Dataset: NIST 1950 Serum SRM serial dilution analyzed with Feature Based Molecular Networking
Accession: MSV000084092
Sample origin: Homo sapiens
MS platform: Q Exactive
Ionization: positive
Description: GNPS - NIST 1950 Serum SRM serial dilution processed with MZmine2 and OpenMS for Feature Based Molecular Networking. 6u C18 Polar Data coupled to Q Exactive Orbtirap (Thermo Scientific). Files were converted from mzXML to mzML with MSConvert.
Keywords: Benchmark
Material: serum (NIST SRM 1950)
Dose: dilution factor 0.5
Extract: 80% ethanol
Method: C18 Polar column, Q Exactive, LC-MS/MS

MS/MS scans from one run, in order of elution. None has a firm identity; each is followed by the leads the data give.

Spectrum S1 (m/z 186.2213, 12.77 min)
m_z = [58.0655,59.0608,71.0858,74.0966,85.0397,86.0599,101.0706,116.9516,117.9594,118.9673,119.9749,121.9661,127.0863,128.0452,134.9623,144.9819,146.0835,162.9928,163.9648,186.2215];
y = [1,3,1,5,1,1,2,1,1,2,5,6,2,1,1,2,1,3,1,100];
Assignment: The ion is C12H28N+.

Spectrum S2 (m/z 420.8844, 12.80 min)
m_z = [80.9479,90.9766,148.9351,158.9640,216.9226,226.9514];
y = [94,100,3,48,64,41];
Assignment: Reads as inorganic or metal-containing ion. (p = 0.80)

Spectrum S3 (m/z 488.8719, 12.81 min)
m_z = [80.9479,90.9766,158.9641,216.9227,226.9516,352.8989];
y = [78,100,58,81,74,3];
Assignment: Reads as inorganic or metal-containing ion. (p = 0.80)

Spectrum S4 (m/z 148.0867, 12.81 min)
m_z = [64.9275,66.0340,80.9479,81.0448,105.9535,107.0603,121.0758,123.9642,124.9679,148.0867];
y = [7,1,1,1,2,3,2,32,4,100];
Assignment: Best ion formula, uncertain: C8H10N3+.

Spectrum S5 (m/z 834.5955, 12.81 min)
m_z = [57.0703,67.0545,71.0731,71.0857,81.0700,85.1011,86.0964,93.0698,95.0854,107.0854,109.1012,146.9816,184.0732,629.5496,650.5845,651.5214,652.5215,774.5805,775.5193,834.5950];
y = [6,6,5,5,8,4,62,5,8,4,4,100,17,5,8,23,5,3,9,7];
ann = ["C4H9+","C5H7+","","C5H11+","C6H9+","C6H13+","C5H12N+","C7H9+","C7H11+","","C8H13+","C2H5NaO4P+","","","","","","","","precursor"]
Assignment: Ion C46H86NNaO8P+, likely [M+Na]+ of C46H86NO8P; structure open. Class: Glycerophospholipids. (p = 0.83)

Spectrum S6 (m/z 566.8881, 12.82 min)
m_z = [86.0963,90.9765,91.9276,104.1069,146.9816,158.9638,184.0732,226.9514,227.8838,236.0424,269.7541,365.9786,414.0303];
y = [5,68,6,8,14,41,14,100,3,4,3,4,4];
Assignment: Reads as inorganic or metal-containing ion. (p = 0.80)

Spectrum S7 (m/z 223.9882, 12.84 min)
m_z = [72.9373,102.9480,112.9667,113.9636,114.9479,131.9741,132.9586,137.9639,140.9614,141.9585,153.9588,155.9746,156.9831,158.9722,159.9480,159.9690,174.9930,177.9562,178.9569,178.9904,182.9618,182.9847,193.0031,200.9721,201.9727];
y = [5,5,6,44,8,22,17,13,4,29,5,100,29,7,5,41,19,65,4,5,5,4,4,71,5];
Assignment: Reads as inorganic or metal-containing ion. (p = 0.80)

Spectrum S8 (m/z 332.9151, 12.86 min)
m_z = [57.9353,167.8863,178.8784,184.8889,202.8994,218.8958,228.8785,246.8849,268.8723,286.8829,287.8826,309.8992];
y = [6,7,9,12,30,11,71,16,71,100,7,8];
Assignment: Reads as inorganic or metal-containing ion. (p = 0.80)

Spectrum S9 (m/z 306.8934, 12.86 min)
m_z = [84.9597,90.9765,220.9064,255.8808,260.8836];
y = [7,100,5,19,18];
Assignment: Reads as inorganic or metal-containing ion. (p = 0.80)

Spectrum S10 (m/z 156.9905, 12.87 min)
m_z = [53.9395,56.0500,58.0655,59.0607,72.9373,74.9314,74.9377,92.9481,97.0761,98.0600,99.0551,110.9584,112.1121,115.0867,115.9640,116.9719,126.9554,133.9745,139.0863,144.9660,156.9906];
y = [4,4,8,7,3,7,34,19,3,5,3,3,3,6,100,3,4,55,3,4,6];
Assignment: Reads as inorganic or metal-containing ion. (p = 0.80)

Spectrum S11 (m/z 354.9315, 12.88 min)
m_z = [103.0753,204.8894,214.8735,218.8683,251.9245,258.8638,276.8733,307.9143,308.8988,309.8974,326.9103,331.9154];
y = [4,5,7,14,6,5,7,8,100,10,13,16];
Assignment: Reads as inorganic or metal-containing ion. (p = 0.80)

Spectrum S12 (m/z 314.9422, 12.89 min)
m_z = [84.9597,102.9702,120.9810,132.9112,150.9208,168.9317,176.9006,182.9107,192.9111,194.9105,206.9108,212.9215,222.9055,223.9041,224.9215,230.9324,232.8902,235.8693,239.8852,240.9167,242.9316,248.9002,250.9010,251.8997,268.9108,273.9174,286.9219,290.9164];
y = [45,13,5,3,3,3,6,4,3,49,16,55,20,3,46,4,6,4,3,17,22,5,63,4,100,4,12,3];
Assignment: Reads as inorganic or metal-containing ion. (p = 0.80)

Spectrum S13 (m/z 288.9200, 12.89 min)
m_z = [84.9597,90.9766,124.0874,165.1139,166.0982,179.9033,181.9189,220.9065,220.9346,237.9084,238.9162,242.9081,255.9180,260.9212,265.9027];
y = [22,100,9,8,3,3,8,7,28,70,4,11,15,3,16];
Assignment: Reads as inorganic or metal-containing ion. (p = 0.80)

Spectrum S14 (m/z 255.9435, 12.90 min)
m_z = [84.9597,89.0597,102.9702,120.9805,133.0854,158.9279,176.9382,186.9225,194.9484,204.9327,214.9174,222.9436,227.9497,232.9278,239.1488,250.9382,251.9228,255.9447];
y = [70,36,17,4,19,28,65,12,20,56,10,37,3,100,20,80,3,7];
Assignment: Reads as inorganic or metal-containing ion. (p = 0.80)

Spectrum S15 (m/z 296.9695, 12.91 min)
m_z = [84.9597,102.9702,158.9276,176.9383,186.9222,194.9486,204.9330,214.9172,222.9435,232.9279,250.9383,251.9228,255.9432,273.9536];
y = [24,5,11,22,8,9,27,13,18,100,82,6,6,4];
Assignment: Reads as inorganic or metal-containing ion. (p = 0.80)

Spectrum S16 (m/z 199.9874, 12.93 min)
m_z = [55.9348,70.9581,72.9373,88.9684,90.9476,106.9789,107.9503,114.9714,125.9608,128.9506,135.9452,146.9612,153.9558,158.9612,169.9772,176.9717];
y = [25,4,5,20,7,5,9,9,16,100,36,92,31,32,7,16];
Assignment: Reads as inorganic or metal-containing ion. (p = 0.80)
